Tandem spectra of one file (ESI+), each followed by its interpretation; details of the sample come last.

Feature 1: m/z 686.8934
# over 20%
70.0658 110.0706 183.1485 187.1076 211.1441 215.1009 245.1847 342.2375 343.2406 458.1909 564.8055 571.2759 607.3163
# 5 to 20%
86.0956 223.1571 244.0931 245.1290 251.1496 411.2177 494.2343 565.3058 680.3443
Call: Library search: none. No confident formula. Fragments with one fitting formula: 110.0706 C5H8N3+, 86.0956 C5H12N+, 70.0658 C4H8N+. Commonly read as 110.0706 (histidine immonium), 70.0658 (proline immonium), though other structures fit. Elutes at 5.0 min.

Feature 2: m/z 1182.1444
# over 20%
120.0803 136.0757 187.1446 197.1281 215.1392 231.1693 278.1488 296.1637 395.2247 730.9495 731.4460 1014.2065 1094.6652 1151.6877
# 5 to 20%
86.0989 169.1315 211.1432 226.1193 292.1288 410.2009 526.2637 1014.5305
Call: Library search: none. No confident formula. Fragments with one fitting formula: 136.0757 C8H10NO+, 120.0803 C8H10N+. Commonly read as 136.0757 (tyrosine immonium), 120.0803 (phenylalanine immonium), though other structures fit. Elutes at 5.6 min.

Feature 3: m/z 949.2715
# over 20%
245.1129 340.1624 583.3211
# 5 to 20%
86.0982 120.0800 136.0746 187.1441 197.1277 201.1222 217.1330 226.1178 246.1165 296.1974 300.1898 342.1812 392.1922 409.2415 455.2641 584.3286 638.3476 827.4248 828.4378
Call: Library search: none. No confident formula. Fragments with one fitting formula: 120.0800 C8H10N+. Elutes at 5.3 min.

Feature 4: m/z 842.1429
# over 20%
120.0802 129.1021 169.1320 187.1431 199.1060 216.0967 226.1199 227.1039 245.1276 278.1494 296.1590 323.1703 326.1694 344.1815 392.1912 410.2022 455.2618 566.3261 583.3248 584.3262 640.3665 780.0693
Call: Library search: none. No confident formula. Fragments with one fitting formula: 120.0802 C8H10N+. Commonly read as 120.0802 (phenylalanine immonium), though other structures fit. Elutes at 5.1 min.

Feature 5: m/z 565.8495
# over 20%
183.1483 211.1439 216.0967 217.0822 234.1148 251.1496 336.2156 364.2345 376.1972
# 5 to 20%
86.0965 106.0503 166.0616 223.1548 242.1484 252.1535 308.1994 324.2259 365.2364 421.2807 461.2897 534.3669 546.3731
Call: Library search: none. No confident formula. Fragments with one fitting formula: 106.0503 C3H8NO3+, 86.0965 C5H12N+. Commonly read as 86.0965 (leucine or isoleucine immonium), though other structures fit. Elutes at 4.7 min.

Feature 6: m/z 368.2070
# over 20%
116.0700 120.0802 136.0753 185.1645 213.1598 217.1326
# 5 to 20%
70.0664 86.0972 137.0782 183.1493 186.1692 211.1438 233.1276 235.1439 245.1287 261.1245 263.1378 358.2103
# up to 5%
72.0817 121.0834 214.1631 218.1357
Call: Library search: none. No confident formula. Fragments with one fitting formula: 120.0802 C8H10N+, 116.0700 C5H10NO2+, 86.0972 C5H12N+. Commonly read as 120.0802 (phenylalanine immonium), though other structures fit. Elutes at 4.4 min.

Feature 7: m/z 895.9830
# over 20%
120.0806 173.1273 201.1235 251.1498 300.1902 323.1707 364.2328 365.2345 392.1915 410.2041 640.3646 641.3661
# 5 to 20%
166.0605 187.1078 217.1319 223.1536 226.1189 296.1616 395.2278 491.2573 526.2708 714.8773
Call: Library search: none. No confident formula. Fragments with one fitting formula: 120.0806 C8H10N+. Commonly read as 120.0806 (phenylalanine immonium), though other structures fit. Elutes at 5.1 min.

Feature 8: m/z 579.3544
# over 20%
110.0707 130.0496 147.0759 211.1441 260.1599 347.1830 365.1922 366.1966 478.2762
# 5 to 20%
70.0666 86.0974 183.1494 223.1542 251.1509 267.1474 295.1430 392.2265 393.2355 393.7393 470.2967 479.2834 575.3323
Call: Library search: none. No confident formula. Fragments with one fitting formula: 147.0759 C5H11N2O3+, 130.0496 C5H8NO3+, 110.0707 C5H8N3+. Commonly read as 110.0707 (histidine immonium), though other structures fit. Elutes at 4.8 min.

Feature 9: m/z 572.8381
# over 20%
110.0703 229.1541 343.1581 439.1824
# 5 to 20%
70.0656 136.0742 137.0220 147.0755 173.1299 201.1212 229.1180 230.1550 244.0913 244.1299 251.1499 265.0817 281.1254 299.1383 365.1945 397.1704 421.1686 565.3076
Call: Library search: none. No confident formula. Fragments with one fitting formula: 147.0755 C5H11N2O3+, 110.0703 C5H8N3+, 70.0656 C4H8N+. Commonly read as 110.0703 (histidine immonium), though other structures fit. Elutes at 4.7 min.

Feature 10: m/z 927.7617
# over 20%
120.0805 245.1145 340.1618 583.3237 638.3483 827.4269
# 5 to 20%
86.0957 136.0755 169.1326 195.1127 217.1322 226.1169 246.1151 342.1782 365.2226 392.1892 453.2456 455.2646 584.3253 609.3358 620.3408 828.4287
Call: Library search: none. No confident formula. Fragments with one fitting formula: 120.0805 C8H10N+, 86.0957 C5H12N+. Commonly read as 120.0805 (phenylalanine immonium), 86.0957 (leucine or isoleucine immonium), though other structures fit. Elutes at 5.3 min.

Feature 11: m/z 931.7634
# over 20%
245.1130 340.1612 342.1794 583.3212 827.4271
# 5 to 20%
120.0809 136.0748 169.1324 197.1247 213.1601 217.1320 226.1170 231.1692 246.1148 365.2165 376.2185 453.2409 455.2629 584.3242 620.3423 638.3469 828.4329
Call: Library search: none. No confident formula. Fragments with one fitting formula: 120.0809 C8H10N+. Elutes at 5.3 min.

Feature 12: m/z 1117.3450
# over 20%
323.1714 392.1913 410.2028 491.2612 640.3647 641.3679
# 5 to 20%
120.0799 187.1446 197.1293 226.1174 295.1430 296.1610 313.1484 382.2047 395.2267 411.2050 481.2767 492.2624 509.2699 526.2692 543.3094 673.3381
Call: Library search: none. No confident formula. Fragments with one fitting formula: 120.0799 C8H10N+. Commonly read as 120.0799 (phenylalanine immonium), though other structures fit. Elutes at 5.3 min.

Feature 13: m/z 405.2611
# over 20%
405.2619 [C22H38NaO5+ precursor]
# 5 to 20%
142.0617 149.0124 283.2636 [C18H35O2+]
# up to 5%
284.2679 293.1373
Call: Ion formula probably C22H38NaO5+. Another ion of the same compound would help confirm this. Confidence 0.50. Elutes at 7.3 min.

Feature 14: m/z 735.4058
# over 20%
136.0750 [C8H10NO+] 185.1642 [C10H21N2O+] 213.1591 [C11H21N2O2+] 217.1326 [C13H17N2O+] 245.1275 [C14H17N2O2+] 263.1381 [C14H19N2O3+] 360.1910 [C19H26N3O4+] 361.1936 523.2537 [C28H35N4O6+]
# 5 to 20%
116.0700 [C5H10NO2+] 120.0804 [C8H10N+] 218.1366 233.1273 [C13H17N2O2+] 246.1309 261.1233 [C14H17N2O3+] 376.2231 [C20H30N3O4+] 388.1862 [C20H26N3O5+] 408.1917 [C23H26N3O4+] 473.2750 [C25H37N4O5+] 524.2576 620.3424 [C34H46N5O6+] 735.4059 [C39H55N6O8+ precursor]
Call: Tentatively CC(C)CC(N)C(=O)NC(C(=O)NC(Cc1ccc(O)cc1)C(=O)N1CCCC1C(=O)NC(Cc1ccccc1)C(=O)N1CCCC1C(=O)O)C(C)C or a related isomer (C39H54N6O8, [M+H]+). Confidence 0.52. Elutes at 4.5 min.
Chance of each structure for C39H54N6O8 [M+H]+: CC(C)CC(N)C(=O)NC(C(=O)NC(Cc1ccc(O)cc1)C(=O)N1CCCC1C(=O)NC(Cc1ccccc1)C(=O)N1CCCC1C(=O)O)C(C)C, p=0.38 | CCC(C)C(NC(=O)C(N)C(C)C)C(=O)NC(Cc1ccc(O)cc1)C(=O)N1CCCC1C(=O)NC(Cc1ccccc1)C(=O)N1CCCC1C(=O)O (in silico), p=0.03 | not listed, p=0.59

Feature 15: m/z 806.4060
# over 20%
169.0965 [C8H13N2O2+] 227.1018 [C10H15N2O4+] 326.1700 491.2490 [C24H35N4O7+] 492.2517 641.3252 806.4054 [C41H56N7O10+ precursor]
# 5 to 20%
120.0801 [C8H10N+] 141.1026 [C7H13N2O+] 199.1072 [C9H15N2O3+] 217.1319 230.1128 [C9H16N3O4+] 245.1283 [C14H17N2O2+] 265.1535 [C14H21N2O3+] 316.1652 [C17H22N3O3+] 327.1751 374.1694 473.2374 542.2615 613.3348 638.3146 642.3304
Call: [M+H]+ of C41H55N7O10; probably CC(N)C(=O)N1CCCC1C(=O)NC(Cc1ccccc1)C(=O)N1CCCC1C(=O)NC(CCC(=O)O)C(=O)NC(C(=O)NC(Cc1ccccc1)C(=O)O)C(C)C or a near isomer. Confidence 0.74. Elutes at 4.5 min.
Chance of each structure for C41H55N7O10 [M+H]+: CC(N)C(=O)N1CCCC1C(=O)NC(Cc1ccccc1)C(=O)N1CCCC1C(=O)NC(CCC(=O)O)C(=O)NC(C(=O)NC(Cc1ccccc1)C(=O)O)C(C)C, p=0.74 | not listed, p=0.26

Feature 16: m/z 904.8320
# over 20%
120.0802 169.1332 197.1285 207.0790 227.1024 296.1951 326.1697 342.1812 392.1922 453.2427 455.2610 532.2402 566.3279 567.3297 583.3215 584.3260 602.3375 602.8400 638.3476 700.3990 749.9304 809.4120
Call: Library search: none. No confident formula. Fragments with one fitting formula: 120.0802 C8H10N+. Commonly read as 120.0802 (phenylalanine immonium), though other structures fit. Elutes at 5.1 min.

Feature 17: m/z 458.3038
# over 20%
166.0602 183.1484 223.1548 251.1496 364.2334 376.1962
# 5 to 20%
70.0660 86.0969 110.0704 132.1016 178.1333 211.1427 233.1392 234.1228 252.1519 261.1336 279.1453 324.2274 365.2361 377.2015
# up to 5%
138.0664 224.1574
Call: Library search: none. No confident formula. Fragments with one fitting formula: 110.0704 C5H8N3+, 86.0969 C5H12N+. Commonly read as 110.0704 (histidine immonium), though other structures fit. Elutes at 4.9 min.

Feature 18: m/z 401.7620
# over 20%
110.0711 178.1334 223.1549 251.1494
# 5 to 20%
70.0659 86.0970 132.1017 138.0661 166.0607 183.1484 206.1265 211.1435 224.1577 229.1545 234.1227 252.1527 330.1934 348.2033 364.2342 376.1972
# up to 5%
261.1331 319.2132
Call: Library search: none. No confident formula. Fragments with one fitting formula: 86.0970 C5H12N+, 70.0659 C4H8N+. Commonly read as 70.0659 (proline immonium), though other structures fit. Elutes at 4.6 min.

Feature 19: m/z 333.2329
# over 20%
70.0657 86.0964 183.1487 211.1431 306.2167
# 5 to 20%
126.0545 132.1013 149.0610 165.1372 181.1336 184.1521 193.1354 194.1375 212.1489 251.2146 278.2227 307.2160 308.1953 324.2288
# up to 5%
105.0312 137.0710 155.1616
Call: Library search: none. No confident formula. Fragments with one fitting formula: 86.0964 C5H12N+, 70.0657 C4H8N+. Commonly read as 86.0964 (leucine or isoleucine immonium), 70.0657 (proline immonium), though other structures fit. Elutes at 4.9 min.

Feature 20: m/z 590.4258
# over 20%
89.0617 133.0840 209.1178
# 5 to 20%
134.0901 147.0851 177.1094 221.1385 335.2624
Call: Ion formula probably C31H60NO9+. A better scan would help confirm this. Some main peaks are unassigned, so the spectrum may be mixed. Elutes at 7.1 min.

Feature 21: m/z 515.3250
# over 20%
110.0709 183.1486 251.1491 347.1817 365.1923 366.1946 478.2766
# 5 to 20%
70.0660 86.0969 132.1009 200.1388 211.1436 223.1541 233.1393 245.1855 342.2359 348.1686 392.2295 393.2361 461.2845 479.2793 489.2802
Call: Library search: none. No confident formula. Fragments with one fitting formula: 110.0709 C5H8N3+, 86.0969 C5H12N+. Commonly read as 110.0709 (histidine immonium), though other structures fit. Elutes at 4.9 min.

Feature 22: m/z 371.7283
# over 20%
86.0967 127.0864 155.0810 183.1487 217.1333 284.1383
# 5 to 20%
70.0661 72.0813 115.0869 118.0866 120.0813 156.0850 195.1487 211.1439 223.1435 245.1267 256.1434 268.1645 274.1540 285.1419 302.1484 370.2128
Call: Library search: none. No confident formula. Fragments with one fitting formula: 120.0813 C8H10N+, 118.0866 C5H12NO2+, 115.0869 C5H11N2O+, 86.0967 C5H12N+, 72.0813 C4H10N+. Commonly read as 86.0967 (leucine or isoleucine immonium), though other structures fit. Elutes at 4.7 min.

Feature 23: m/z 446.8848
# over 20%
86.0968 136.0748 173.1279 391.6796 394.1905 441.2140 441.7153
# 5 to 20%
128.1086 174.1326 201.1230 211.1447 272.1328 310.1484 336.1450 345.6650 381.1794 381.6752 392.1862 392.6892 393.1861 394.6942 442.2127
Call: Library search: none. No confident formula. Fragments with one fitting formula: 86.0968 C5H12N+. Commonly read as 86.0968 (leucine or isoleucine immonium), though other structures fit. Elutes at 4.6 min.

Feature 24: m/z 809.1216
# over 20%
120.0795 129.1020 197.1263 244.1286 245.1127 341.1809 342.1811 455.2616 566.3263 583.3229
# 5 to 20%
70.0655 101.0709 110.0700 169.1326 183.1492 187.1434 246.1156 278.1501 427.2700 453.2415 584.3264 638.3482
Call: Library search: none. No confident formula. Fragments with one fitting formula: 101.0709 C4H9N2O+, 70.0655 C4H8N+. Elutes at 5.0 min.

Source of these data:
Source given for the study: food metagenome
Mass spectrometer: maXis
Preparation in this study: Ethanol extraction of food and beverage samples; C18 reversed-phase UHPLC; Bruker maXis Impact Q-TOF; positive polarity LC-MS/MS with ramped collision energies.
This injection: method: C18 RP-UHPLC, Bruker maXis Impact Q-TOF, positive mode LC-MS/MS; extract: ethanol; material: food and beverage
Study: Global Foodomics dataset 3500
